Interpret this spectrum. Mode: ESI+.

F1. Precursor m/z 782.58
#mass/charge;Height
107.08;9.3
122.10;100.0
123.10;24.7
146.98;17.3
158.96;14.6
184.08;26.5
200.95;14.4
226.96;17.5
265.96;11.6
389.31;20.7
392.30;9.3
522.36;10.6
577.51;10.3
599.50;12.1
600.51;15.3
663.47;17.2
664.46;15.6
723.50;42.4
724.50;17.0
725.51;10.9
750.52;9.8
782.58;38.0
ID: A weak lead: PC 34:1, C42H82NO8P, [M+Na]+. This ion alone may not settle the call. Confidence 0.58. It comes off at 675 s.

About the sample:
Organism or sample type: Homo sapiens
Mass spectrometer: maXis
Study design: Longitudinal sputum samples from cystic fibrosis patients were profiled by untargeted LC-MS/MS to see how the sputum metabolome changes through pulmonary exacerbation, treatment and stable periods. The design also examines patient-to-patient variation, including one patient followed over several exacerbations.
Clinical group: cystic fibrosis
Method: Bruker maXis qTOF, positive mode, LC-MS/MS
Extract: ethyl acetate then methanol
Material: sputum
Dataset: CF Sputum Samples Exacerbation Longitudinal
